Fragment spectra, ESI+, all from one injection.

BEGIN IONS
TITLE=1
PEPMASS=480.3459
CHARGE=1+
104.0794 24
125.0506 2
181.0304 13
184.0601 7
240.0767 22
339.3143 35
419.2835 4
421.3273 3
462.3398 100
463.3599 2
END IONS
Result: Composition C24H51NO6P+; not identified further. This scan alone may not settle the call. Eluted at 8.2 min.

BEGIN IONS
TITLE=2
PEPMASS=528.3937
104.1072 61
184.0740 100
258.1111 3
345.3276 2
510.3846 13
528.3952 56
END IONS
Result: Mass differences fit H2O to 510.3846. Low-mass fragments fit 104.1072 C5H14NO+. Tentative formulas, best first: C28H55N3O4P+ 0.11. Eluted at 8.2 min.

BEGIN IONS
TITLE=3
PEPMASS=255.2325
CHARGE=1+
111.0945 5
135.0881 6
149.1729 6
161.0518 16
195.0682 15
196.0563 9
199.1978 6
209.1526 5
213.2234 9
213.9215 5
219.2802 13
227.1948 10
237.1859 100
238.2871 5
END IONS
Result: Tentative composition C16H31O2+. This scan alone may not settle the call. Some main peaks are unassigned, so the spectrum may be mixed. Eluted at 8.4 min.

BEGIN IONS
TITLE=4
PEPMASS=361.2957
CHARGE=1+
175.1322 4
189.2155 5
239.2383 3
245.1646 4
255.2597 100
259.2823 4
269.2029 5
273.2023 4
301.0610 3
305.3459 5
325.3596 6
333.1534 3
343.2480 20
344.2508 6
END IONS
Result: Tentative composition C20H41O5+. This scan alone may not settle the call. Some main peaks are unassigned, so the spectrum may be mixed. Eluted at 8.5 min.

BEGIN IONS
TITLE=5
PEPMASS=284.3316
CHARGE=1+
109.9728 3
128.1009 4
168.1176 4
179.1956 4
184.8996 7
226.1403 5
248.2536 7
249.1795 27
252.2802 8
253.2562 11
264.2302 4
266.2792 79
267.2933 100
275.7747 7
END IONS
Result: Tentative composition C19H42N+. Some main peaks are unassigned, so the spectrum may be mixed. Eluted at 8.6 min.

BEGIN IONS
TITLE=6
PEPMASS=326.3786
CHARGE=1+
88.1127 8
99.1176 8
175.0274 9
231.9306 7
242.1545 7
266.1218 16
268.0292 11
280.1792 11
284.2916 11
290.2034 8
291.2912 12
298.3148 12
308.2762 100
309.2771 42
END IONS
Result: Tentative composition C22H48N+. Some main peaks are unassigned, so the spectrum may be mixed. Eluted at 8.6 min.

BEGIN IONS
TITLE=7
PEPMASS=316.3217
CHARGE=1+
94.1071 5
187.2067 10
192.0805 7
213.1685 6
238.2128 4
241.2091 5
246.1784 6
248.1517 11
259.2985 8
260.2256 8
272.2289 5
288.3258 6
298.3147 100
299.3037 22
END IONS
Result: Tentative composition C19H42NO2+. Eluted at 8.9 min.

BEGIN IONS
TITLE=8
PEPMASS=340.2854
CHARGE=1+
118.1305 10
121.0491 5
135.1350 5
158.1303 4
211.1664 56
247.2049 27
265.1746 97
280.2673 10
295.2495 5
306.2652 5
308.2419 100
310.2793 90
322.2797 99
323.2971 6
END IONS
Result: Tentative composition C20H38NO3+. Some main peaks are unassigned, so the spectrum may be mixed. Eluted at 8.9 min.

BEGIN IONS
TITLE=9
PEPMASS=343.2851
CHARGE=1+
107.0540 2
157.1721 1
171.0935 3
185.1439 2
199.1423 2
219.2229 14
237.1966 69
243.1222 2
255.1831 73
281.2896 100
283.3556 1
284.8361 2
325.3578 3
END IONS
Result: Composition C20H39O4+; not identified further. This scan alone may not settle the call. Some main peaks are unassigned, so the spectrum may be mixed. Eluted at 8.9 min.

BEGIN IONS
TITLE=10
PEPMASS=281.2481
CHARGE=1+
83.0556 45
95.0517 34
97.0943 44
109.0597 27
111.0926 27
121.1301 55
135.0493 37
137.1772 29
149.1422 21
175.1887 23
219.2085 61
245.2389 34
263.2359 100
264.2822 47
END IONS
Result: Tentative composition C18H33O2+. Some main peaks are unassigned, so the spectrum may be mixed. Eluted at 8.9 min.

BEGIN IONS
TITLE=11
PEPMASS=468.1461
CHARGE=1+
105.0702 100 C8H9+
167.9943 4 C7H6NS2+
197.0970 2
223.1126 3
260.0209 2
273.1642 2
286.0368 1
301.1599 24 C22H21O+
364.0837 52 C21H18NOS2+
390.0991 6 C23H20NOS2+ loss of C6H6
468.1466 99 C29H26NOS2+ precursor
END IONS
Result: Tentative composition C29H26NOS2+. Confidence 0.60. Eluted at 9.0 min.

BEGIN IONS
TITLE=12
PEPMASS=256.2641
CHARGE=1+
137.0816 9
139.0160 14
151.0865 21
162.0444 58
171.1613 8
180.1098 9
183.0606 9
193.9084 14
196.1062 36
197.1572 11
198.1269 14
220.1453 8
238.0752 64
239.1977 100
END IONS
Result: Tentative composition C16H34NO+. This scan alone may not settle the call. Some main peaks are unassigned, so the spectrum may be mixed. Eluted at 9.0 min.

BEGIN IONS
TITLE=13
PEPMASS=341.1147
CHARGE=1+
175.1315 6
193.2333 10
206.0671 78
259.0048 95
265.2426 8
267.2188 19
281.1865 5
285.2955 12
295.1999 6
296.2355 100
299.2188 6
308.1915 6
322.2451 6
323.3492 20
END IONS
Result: Composition C19H21N2S2+; not identified further. This scan alone may not settle the call. Some main peaks are unassigned, so the spectrum may be mixed. Eluted at 9.2 min.

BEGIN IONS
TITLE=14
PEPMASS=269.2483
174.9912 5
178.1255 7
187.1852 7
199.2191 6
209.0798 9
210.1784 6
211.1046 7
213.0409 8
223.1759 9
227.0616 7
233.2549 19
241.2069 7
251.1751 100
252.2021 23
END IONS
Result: Composition C17H33O2+; not identified further. This scan alone may not settle the call. Some main peaks are unassigned, so the spectrum may be mixed. Eluted at 9.3 min.

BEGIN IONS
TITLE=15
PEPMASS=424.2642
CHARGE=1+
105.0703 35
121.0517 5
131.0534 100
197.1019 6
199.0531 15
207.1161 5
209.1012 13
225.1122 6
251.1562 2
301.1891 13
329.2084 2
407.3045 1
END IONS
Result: Composition C30H34NO+; not identified further. This scan alone may not settle the call. Some main peaks are unassigned, so the spectrum may be mixed. Eluted at 9.3 min.

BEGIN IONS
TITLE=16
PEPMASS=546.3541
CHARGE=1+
104.1073 53 C5H14NO+
146.9824 7 C2H5NaO4P+
341.3064 4 C21H41O3+
487.2815 100 C23H45NaO7P+ loss of C3H9N
546.3550 11 C26H54NNaO7P+ precursor
END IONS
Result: Likely the lipid LPC 18:0 (C26H54NO7P, [M+Na]+). Confidence 0.70. Eluted at 9.3 min.

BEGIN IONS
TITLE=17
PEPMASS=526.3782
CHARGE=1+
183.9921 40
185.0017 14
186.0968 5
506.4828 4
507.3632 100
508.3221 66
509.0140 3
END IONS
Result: Tentative composition C26H55NO7P+. What was isolated is the M+2 isotope of that ion. Eluted at 9.3 min.

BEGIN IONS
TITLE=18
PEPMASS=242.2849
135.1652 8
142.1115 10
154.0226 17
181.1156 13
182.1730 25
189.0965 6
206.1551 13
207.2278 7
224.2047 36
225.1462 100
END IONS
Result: Composition C16H36N+; not identified further. Some main peaks are unassigned, so the spectrum may be mixed. Eluted at 9.4 min.

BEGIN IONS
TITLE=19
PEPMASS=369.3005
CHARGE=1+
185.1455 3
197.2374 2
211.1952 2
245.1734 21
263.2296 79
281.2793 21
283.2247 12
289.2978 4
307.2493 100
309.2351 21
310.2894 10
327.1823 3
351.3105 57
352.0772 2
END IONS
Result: Composition C22H41O4+; not identified further. This scan alone may not settle the call. Some main peaks are unassigned, so the spectrum may be mixed. Eluted at 9.4 min.

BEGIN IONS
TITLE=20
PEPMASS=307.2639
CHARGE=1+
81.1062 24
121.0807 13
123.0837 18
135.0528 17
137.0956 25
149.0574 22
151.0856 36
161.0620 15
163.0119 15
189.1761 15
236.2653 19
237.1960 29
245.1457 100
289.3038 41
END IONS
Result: Tentative composition C20H35O2+. Some main peaks are unassigned, so the spectrum may be mixed. Eluted at 9.4 min.

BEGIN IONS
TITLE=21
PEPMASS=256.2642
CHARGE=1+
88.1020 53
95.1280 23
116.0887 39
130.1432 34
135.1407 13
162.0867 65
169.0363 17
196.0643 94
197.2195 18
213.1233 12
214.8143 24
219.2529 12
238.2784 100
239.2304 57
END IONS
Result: Tentative composition C16H34NO+. This scan alone may not settle the call. Some main peaks are unassigned, so the spectrum may be mixed. Eluted at 9.5 min.

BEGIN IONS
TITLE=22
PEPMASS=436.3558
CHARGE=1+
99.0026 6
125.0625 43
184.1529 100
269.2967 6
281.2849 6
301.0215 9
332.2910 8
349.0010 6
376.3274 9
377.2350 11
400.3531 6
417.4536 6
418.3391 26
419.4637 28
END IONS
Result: Composition C23H51NO4P+; not identified further. This scan alone may not settle the call. Some main peaks are unassigned, so the spectrum may be mixed. Eluted at 9.5 min.

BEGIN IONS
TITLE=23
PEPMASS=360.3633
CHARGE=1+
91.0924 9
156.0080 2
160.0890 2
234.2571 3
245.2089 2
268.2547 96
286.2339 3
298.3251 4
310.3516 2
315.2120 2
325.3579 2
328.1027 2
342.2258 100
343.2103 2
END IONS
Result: Tentative composition C25H46N+. This scan alone may not settle the call. Some main peaks are unassigned, so the spectrum may be mixed. Eluted at 9.5 min.

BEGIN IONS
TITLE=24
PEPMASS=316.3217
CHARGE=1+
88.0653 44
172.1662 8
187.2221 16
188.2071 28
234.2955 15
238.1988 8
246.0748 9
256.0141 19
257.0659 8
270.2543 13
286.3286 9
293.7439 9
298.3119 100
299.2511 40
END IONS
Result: Ion C19H42NO2+, likely [M+H]+ of C19H41NO2; structure open. Some main peaks are unassigned, so the spectrum may be mixed. Eluted at 9.6 min.

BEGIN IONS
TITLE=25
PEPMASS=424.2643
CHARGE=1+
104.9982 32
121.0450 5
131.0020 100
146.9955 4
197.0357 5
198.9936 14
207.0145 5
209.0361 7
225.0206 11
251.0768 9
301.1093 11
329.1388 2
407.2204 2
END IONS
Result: Composition C30H34NO+; not identified further. This scan alone may not settle the call. Some main peaks are unassigned, so the spectrum may be mixed. Eluted at 9.6 min.

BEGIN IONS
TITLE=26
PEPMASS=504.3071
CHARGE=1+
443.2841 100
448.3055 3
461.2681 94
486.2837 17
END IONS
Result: Tentative composition C23H48NNaO7P+. This scan alone may not settle the call. Eluted at 9.6 min.

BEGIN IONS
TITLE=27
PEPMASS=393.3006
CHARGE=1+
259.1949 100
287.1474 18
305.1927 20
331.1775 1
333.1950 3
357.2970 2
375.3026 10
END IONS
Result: Ion C24H41O4+, likely [M+H]+ of C24H40O4; structure open. Some main peaks are unassigned, so the spectrum may be mixed. Eluted at 9.7 min.

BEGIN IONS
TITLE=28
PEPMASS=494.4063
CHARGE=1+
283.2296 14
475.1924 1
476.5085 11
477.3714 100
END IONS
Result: Tentative composition C26H56NO7+. This scan alone may not settle the call. Some main peaks are unassigned, so the spectrum may be mixed. Eluted at 9.8 min.

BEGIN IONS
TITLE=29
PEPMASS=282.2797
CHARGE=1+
95.0857 6 C7H11+
97.1014 10 C7H13+
100.0759 5 C5H10NO+
109.1015 5 C8H13+
111.1171 8 C8H15+
114.0916 7 C6H12NO+
128.1073 7 C7H14NO+
135.1172 7 C10H15+
142.1231 5 C8H16NO+
149.1329 6 C11H17+
163.1487 4
247.2428 25 C18H31+ loss of H2O + NH3
265.2534 23 C18H33O+ loss of NH3
282.2799 100 C18H36NO+ precursor
END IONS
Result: A weak lead: FA 18:1 amide, C18H35NO, [M+H]+. Confidence 0.61. Eluted at 9.8 min.

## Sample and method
Source: Homo sapiens
Acquired on: LTQ Orbitrap Velos
This injection: material: cells; strain: HEK293T-ACE2; treatment: mock infection
Project: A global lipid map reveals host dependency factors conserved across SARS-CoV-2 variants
